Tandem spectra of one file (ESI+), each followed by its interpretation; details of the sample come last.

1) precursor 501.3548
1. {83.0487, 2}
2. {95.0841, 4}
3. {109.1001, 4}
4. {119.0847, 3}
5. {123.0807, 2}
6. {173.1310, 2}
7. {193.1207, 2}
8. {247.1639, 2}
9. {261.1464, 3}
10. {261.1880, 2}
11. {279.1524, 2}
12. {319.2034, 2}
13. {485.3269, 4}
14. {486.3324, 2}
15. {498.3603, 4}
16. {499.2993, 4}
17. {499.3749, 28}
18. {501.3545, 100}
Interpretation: Composition C29H50NaO5+; not identified further. Another ion of the same compound would help confirm this. RT = 6.6 min

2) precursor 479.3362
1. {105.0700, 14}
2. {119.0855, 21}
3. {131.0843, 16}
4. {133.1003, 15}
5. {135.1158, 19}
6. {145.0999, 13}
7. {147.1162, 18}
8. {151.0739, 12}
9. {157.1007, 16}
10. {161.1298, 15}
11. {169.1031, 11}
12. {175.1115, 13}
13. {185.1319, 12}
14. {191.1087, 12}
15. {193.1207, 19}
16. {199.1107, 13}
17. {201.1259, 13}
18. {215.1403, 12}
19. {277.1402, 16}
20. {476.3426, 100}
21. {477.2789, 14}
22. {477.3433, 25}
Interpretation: Best ion formula, uncertain: C28H47O6+. RT = 5.3 min.
Peaks:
105.0700 = C8H9+
119.0855 = C9H11+
131.0843 = C10H11+
133.1003 = C10H13+
135.1158 = C10H15+
145.0999 = C11H13+
147.1162 = C11H15+
151.0739 = C9H11O2+
157.1007 = C12H13+
175.1115 = C12H15O+
185.1319 = C14H17+
193.1207 = C12H17O2+
199.1107 = C14H15O+
201.1259 = C14H17O+

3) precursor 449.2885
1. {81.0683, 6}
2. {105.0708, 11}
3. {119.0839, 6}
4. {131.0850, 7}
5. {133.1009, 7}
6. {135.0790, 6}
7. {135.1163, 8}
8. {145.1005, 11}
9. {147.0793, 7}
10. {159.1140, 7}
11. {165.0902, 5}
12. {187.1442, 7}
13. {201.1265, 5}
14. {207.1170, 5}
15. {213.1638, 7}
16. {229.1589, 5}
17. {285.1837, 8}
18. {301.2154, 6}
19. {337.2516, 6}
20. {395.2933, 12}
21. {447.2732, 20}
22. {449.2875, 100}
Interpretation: Best ion formula, uncertain: C26H41O6+. RT = 5.7 min

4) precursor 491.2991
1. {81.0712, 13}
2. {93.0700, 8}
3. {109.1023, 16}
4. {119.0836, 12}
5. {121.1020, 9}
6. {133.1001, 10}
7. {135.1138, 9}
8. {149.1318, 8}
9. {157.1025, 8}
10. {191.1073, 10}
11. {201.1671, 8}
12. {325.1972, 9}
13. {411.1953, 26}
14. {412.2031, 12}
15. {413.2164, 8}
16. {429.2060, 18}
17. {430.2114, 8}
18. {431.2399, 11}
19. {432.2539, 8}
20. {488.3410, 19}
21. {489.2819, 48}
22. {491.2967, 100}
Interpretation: Best ion formula, uncertain: C28H43O7+. RT = 5.9 min

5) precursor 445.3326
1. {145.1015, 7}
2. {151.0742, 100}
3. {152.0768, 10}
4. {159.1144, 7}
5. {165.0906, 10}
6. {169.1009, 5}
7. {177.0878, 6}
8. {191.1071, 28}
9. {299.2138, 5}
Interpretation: Ion C28H45O4+, likely [M+H]+ of C28H44O4; structure open. Likely class: Prenol lipids. RT = 6.7 min.
Peaks:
145.1015 = C11H13+
151.0742 = C9H11O2+
165.0906 = C10H13O2+
169.1009 = C13H13+

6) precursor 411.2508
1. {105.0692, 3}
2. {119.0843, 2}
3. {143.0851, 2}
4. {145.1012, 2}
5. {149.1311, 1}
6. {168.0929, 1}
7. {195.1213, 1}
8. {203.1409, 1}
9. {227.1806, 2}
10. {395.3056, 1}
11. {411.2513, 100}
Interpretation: Best ion formula, uncertain: C24H36NaO4+. RT = 5.7 min.
Peaks:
105.0692 = C8H9+
119.0843 = C9H11+
143.0851 = C11H11+
145.1012 = C11H13+
149.1311 = C11H17+
168.0929 = C13H12+•
203.1409 = C12H20NaO+
411.2513 = C24H36NaO4+ precursor
Candidates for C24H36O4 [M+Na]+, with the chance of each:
5% C=C1C=CCC2C1(C)CCC(C)C2(C)CCC(=CCOC(C)=O)COC(C)=O
5% CC(=O)OCC=C(C)C=CC=C(C)C(CC1=C(C)CCCC1(C)C)OC(C)=O
3% C=C1C=CCC2C1(C)CCC(C)C2(C)CC(OC(C)=O)C(C)=CCOC(C)=O (in silico)
87% something else

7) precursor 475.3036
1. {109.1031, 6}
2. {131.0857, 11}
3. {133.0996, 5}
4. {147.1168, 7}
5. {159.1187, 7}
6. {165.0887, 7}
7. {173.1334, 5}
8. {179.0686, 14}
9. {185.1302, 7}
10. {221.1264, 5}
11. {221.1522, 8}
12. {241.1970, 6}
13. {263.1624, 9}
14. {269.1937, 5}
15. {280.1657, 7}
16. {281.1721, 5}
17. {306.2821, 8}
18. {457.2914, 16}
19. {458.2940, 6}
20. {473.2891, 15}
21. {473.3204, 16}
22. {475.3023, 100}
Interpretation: Best ion formula, uncertain: C28H43O6+. This scan alone may not settle the call. RT = 6.0 min

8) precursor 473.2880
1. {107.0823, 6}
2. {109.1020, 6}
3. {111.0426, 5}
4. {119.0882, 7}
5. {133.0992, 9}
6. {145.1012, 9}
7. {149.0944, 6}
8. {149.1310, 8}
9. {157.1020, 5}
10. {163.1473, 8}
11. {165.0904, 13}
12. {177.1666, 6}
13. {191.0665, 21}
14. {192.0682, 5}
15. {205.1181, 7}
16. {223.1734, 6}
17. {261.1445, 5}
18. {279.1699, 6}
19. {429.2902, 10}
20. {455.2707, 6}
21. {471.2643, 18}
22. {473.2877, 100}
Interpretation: Best ion formula, uncertain: C26H42NaO6+. Another ion of the same compound would help confirm this. RT = 5.8 min.
Peaks:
145.1012 = C11H13+
149.1310 = C11H17+
163.1473 = C12H19+
165.0904 = C10H13O2+
191.0665 = C9H12NaO3+
205.1181 = C11H18NaO2+
261.1445 = C14H22NaO3+
279.1699 = C18H24NaO+
473.2877 = C26H42NaO6+ precursor

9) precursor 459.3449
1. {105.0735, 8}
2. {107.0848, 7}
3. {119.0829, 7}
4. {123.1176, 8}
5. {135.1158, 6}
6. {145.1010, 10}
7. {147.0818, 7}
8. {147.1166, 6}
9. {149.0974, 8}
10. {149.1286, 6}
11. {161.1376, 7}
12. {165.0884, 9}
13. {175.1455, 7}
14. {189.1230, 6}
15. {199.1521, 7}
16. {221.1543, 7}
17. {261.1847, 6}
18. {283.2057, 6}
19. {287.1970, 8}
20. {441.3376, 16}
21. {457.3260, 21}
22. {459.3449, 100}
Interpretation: Best ion formula, uncertain: C29H47O4+. This scan alone may not settle the call. RT = 6.1 min

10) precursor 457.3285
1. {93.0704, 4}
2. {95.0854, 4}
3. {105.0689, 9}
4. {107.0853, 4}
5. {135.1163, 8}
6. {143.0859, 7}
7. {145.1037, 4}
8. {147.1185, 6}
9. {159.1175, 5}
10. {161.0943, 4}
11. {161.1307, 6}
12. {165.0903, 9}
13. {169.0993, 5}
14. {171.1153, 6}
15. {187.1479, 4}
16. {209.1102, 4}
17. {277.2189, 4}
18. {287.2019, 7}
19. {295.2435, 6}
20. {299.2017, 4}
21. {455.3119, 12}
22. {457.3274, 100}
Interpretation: Best ion formula, uncertain: C29H45O4+. This scan alone may not settle the call. RT = 5.7 min

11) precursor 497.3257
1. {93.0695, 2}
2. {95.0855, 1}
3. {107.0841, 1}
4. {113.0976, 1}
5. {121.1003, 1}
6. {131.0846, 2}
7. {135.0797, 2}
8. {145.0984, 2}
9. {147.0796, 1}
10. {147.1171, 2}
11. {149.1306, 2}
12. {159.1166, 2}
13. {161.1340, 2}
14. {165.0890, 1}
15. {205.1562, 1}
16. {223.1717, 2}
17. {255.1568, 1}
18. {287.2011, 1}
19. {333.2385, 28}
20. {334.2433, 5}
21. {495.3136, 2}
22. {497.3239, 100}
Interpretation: Fragments with one fitting formula: 159.1166 C12H15+, 147.1171 C11H15+, 131.0846 C10H11+, 95.0855 C7H11+, 93.0695 C7H9+. No confident formula. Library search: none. RT = 6.4 min

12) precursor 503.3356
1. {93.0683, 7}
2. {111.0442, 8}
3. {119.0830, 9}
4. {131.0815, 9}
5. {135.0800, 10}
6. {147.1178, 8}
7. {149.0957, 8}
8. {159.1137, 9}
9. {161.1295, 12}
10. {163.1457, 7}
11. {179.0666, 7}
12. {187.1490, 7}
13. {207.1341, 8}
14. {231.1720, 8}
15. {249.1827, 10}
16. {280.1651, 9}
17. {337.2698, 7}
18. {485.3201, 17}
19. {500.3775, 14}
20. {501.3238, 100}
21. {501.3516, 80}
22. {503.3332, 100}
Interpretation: Best ion formula, uncertain: C28H48NaO6+. This scan alone may not settle the call. RT = 6.4 min

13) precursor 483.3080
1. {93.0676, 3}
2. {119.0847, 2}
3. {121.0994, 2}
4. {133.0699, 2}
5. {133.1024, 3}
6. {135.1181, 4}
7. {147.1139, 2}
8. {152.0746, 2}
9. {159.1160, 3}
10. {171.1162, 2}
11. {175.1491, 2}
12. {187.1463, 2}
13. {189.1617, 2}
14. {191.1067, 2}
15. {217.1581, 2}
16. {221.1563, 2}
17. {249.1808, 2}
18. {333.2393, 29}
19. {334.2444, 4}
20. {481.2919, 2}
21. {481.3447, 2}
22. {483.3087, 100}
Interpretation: Fragments with one fitting formula: 171.1162 C13H15+, 159.1160 C12H15+, 119.0847 C9H11+. No confident formula. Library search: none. RT = 6.1 min

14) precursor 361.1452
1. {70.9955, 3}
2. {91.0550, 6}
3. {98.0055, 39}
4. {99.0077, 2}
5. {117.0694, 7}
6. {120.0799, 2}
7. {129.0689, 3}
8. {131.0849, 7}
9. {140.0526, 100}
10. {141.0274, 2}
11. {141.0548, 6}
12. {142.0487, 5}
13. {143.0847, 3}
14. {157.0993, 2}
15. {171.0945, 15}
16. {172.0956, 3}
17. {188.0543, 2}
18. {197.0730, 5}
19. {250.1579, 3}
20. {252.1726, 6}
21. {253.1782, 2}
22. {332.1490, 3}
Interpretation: Fragments with one fitting formula: 131.0849 C10H11+, 117.0694 C9H9+. No confident formula. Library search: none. RT = 5.7 min

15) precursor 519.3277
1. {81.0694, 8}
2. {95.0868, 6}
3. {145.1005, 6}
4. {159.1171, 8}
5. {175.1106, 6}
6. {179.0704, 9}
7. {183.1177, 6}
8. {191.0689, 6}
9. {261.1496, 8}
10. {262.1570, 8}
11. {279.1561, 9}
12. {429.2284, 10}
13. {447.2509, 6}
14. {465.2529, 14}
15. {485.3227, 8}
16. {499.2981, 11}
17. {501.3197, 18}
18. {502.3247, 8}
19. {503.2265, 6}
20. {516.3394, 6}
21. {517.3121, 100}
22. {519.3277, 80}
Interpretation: Best ion formula, uncertain: C28H48NaO7+. This scan alone may not settle the call. RT = 5.4 min

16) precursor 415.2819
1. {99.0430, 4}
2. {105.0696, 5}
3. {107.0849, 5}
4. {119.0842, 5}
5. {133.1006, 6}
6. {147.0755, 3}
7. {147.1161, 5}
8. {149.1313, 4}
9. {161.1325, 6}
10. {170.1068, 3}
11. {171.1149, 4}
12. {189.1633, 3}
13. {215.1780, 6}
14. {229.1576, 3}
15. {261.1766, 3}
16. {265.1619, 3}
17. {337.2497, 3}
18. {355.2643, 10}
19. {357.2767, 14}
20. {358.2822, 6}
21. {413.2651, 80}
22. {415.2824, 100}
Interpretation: Composition C24H40NaO4+; not identified further. RT = 5.9 min

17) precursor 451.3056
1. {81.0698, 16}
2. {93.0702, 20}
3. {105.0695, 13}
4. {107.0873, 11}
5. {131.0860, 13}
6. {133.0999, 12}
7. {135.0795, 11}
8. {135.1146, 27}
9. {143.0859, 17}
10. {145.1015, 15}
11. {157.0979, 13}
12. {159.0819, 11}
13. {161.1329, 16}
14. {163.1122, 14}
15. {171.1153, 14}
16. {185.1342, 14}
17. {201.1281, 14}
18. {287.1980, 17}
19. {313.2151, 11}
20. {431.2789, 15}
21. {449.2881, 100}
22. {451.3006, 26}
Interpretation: Best ion formula, uncertain: C26H43O6+. RT = 5.7 min

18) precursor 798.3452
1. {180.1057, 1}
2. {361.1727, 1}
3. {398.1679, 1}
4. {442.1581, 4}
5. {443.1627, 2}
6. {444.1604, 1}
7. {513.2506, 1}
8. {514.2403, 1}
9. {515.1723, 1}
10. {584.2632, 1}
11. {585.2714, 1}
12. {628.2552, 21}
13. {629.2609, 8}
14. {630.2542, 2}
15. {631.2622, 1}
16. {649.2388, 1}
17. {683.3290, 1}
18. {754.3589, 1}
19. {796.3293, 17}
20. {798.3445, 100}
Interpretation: [M+Na]+ of C40H53N7O5S2, probably Cobicistat, CC(C)c1nc(CN(C)C(=O)NC(CCN2CCOCC2)C(=O)NC(CCC(Cc2ccccc2)NC(=O)OCc2cncs2)Cc2ccccc2)cs1. Likely class: Carboxylic acids and derivatives. RT = 5.2 min.
Candidates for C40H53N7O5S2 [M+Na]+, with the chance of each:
90% Cobicistat, CC(C)c1nc(CN(C)C(=O)NC(CCN2CCOCC2)C(=O)NC(CCC(Cc2ccccc2)NC(=O)OCc2cncs2)Cc2ccccc2)cs1
10% something else

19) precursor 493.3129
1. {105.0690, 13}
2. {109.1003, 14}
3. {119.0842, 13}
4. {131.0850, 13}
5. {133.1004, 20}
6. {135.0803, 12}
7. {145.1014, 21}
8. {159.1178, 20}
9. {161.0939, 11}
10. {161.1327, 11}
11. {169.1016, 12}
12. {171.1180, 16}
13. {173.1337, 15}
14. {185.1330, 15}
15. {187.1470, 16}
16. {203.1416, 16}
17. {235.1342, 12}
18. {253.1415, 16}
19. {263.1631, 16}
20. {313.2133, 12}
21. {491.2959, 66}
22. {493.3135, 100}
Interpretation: Fragments with one fitting formula: 161.1327 C12H17+, 145.1014 C11H13+, 135.0803 C9H11O+, 133.1004 C10H13+, 131.0850 C10H11+, 109.1003 C8H13+, 105.0690 C8H9+. No confident formula. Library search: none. RT = 5.6 min

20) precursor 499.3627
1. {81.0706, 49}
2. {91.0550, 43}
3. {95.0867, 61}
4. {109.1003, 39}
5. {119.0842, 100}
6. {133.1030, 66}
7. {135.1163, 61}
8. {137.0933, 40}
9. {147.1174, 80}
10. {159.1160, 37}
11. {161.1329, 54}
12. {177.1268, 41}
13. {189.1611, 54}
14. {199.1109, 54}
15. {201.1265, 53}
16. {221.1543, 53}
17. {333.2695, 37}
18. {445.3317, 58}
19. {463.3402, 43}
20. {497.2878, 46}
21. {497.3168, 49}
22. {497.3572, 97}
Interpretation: Best ion formula, uncertain: C28H51O7+. RT = 6.2 min

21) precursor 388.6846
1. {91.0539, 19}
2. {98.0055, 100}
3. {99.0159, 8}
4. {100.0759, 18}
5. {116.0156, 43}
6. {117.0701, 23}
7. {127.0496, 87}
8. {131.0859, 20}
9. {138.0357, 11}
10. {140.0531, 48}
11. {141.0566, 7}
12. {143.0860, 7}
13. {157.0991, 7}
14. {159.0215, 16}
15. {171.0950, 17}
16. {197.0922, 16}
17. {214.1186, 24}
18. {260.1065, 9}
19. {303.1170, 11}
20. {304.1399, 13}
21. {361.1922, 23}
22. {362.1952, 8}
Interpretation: Fragments with one fitting formula: 131.0859 C10H11+, 127.0496 C5H7N2O2+, 117.0701 C9H9+, 100.0759 C5H10NO+, 91.0539 C7H7+. Commonly read as 91.0539 (benzyl or tropylium), though other structures fit. No confident formula. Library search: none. RT = 5.3 min

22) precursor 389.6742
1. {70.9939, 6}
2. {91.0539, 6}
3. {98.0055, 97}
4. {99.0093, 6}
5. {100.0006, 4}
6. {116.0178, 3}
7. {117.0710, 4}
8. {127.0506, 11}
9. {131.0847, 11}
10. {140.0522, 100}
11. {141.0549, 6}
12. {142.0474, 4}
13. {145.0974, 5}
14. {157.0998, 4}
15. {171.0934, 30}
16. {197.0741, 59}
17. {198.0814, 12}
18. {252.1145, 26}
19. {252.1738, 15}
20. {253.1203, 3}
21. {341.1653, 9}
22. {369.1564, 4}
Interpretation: Fragments with one fitting formula: 131.0847 C10H11+, 91.0539 C7H7+. No confident formula. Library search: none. RT = 5.5 min

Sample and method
Species: Homo sapiens
Mass spectrometer: maXis
Preparation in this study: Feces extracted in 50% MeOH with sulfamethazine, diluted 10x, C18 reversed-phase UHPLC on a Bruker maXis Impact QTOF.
Material: feces
Extract: 50% methanol
Method: C18 RP-UHPLC, Bruker maXis Impact
Treatment: no buffer
Clinical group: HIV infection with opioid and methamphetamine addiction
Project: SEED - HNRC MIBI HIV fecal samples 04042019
